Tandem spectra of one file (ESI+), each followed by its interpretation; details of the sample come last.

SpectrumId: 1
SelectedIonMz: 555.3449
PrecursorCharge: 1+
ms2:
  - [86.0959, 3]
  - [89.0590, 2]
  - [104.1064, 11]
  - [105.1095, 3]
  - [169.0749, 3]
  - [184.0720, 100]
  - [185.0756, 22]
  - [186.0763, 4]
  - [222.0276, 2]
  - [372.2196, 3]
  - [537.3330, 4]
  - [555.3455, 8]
A weak lead: PC 18:0;O, C26H52NO9P, [M+H]+. The selected precursor is its M+1 isotope peak. RT = 56 s Energy setting: 27.

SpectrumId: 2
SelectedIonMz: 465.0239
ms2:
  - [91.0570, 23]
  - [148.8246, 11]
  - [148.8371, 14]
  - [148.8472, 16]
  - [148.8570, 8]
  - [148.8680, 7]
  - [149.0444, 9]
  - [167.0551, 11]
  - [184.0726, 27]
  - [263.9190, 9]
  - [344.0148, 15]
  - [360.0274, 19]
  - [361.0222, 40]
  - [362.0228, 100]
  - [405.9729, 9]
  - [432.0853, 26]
Candidate ion formulas, none certain: C18H13N2O11S+, score 0.14. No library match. RT = 67 s Energy setting: 27.

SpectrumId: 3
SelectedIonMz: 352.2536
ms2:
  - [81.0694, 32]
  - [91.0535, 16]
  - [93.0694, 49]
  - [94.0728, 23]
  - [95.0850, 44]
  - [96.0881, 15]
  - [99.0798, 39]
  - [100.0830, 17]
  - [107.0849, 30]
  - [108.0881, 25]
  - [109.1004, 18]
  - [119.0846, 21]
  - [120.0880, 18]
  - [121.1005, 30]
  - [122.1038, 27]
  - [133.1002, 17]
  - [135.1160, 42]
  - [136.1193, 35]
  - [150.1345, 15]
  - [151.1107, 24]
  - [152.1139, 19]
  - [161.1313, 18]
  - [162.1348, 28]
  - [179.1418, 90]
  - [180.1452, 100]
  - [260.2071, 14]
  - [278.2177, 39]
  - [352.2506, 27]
Formula: undetermined. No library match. RT = 91 s Energy setting: 27.

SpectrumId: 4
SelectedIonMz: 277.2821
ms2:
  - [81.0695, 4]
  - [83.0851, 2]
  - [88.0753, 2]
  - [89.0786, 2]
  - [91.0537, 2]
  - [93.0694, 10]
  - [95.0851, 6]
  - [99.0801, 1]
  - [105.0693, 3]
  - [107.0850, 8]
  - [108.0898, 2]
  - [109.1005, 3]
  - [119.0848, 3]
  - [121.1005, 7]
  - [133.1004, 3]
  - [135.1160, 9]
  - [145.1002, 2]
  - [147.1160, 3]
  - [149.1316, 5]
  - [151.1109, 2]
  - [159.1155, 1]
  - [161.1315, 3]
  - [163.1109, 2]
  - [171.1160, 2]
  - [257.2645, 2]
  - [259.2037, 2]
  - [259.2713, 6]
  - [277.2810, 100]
Losses from the precursor: H2O to 259.2713. Formula: undetermined. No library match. The spectrum may be mixed. RT = 71 s Energy setting: 27.

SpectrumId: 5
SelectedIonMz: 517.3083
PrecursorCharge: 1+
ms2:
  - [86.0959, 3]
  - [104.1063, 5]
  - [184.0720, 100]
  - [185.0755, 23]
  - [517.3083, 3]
Probably LPC 18:4, C26H46NO7P, as [M+H]+. The selected precursor is its M+1 isotope peak. RT = 87 s Energy setting: 27.

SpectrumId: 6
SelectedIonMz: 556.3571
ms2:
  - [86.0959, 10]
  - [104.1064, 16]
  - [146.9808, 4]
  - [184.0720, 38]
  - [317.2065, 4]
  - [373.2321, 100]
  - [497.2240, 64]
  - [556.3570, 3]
Small ions: 104.1064 C5H14NO+, 86.0959 C5H12N+. Often a marker: 104.1064 (choline); isomers are possible. Formula: undetermined. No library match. The spectrum may be mixed. RT = 64 s Energy setting: 27.

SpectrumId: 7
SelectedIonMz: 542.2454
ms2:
  - [110.0204, 5, "C3H5NNaO2+"]
  - [120.9653, 18]
  - [148.8392, 3]
  - [148.8505, 2]
  - [148.8608, 2]
  - [168.9625, 8]
  - [206.0540, 2]
  - [207.9966, 100, "C3H8NNaO6P+"]
  - [228.0356, 14]
  - [230.2462, 4]
  - [335.2556, 33]
  - [357.2377, 5]
  - [437.2035, 5]
  - [455.2127, 16]
  - [542.2458, 4, "C24H42NNaO9P+ precursor"]
A weak lead: LPS 18:3, C24H42NO9P, [M+Na]+. This ion alone may not settle the call. RT = 84 s Energy setting: 27.

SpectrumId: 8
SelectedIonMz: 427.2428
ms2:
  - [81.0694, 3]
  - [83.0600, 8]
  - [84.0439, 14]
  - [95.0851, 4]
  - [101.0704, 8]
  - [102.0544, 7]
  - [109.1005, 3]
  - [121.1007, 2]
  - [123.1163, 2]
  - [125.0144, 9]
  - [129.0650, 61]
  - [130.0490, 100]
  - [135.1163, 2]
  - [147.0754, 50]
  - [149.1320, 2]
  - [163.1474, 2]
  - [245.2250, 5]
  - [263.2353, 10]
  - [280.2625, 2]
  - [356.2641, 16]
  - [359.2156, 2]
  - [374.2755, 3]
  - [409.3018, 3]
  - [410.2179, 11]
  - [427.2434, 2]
Candidate ion formulas, none certain: C21H35N2O7+, score 0.79. If right, neutral C21H34N2O7, [M+H]+. Under C21H35N2O7+: peaks explained: 410.2179 C21H32NO7+, 263.2353 C18H31O+, 245.2250 C18H29+, 147.0754 C5H11N2O3+, 130.0490 C5H8NO3+, 129.0650 C5H9N2O2+, 102.0544 C4H8NO2+, 101.0704 C4H9N2O+, 84.0439 C4H6NO+, 83.0600 C4H7N2+. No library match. The spectrum may be mixed. RT = 69 s Energy setting: 27.

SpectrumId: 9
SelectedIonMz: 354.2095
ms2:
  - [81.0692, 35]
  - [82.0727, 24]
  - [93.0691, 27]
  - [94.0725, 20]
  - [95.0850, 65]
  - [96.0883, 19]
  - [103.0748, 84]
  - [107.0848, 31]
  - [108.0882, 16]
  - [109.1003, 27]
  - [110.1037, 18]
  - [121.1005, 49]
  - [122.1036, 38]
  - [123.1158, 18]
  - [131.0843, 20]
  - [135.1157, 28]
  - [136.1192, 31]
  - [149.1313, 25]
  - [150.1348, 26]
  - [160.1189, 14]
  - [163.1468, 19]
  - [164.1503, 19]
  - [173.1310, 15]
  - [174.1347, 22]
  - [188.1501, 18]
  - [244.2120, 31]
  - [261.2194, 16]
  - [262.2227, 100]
Small ions: 95.0850 C7H11+. Formula: undetermined. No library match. The spectrum may be mixed. RT = 91 s Energy setting: 27.

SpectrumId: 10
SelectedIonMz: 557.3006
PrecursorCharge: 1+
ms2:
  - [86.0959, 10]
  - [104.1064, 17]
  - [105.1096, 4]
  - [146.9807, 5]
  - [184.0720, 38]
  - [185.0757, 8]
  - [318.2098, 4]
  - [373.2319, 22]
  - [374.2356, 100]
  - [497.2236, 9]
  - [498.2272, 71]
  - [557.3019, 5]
Losses from the precursor: C3H9N to 498.2272. Small ions: 104.1064 C5H14NO+, 86.0959 C5H12N+. Often a marker: 104.1064 (choline); isomers are possible. Formula: undetermined. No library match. RT = 64 s Energy setting: 27.

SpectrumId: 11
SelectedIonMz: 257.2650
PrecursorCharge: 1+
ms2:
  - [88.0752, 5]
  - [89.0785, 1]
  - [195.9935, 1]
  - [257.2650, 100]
Ion C16H34NO+, likely [M+H]+ of C16H33NO; structure open. The selected precursor is its M+1 isotope peak. RT = 82 s Energy setting: 27.

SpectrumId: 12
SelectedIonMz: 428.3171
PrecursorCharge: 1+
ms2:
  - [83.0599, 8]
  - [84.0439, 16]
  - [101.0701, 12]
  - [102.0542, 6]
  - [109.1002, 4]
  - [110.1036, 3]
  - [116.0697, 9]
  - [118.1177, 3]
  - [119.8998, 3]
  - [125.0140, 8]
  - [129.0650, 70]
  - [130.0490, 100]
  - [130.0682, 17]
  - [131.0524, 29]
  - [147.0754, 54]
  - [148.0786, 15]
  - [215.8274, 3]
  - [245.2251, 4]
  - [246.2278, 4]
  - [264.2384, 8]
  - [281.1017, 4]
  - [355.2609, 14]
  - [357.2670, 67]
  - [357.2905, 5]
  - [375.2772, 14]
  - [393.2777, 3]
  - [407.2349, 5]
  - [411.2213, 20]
Ion C23H43N2O5+, likely [M+H]+ of C23H42N2O5; structure open. Class: Carboxylic acids and derivatives. The selected precursor is its M+1 isotope peak. RT = 71 s Energy setting: 27.

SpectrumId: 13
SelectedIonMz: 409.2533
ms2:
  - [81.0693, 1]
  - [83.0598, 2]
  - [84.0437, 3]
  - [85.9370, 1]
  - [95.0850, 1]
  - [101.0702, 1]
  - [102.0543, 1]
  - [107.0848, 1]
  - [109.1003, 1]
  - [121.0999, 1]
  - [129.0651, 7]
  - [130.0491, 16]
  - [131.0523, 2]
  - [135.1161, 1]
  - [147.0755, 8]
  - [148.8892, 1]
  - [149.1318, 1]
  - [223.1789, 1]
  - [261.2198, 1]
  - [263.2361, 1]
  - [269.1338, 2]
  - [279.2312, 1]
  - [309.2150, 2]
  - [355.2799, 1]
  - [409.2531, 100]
Small ions: 149.1318 C11H17+, 102.0543 C4H8NO2+, 101.0702 C4H9N2O+, 95.0850 C7H11+. Formula: undetermined. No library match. RT = 69 s Energy setting: 27.

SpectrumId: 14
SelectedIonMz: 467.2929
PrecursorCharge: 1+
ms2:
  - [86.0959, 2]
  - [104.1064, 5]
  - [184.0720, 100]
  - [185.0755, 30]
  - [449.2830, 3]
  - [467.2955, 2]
A weak lead: LPC 14:1, C22H44NO7P, [M+H]+. The selected precursor is its M+1 isotope peak. RT = 82 s Energy setting: 27.

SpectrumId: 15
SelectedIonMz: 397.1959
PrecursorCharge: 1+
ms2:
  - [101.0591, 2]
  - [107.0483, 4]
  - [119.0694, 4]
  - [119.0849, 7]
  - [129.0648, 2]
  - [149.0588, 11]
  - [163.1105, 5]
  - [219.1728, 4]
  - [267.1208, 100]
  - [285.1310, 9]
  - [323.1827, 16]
Small ions: 119.0849 C9H11+. Candidate ion formulas, none certain: C19H29N2O7+, score 0.30. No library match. RT = 71 s Energy setting: 27.

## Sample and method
Organism: Helicoverpa armigera
Acquired on: Thermo Fusion Tribrid Orbitrap
Time: late response (48 h)
Material: whole larvae
Treatment: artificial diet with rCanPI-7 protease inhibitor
Medium: artificial diet
Method: positive mode
This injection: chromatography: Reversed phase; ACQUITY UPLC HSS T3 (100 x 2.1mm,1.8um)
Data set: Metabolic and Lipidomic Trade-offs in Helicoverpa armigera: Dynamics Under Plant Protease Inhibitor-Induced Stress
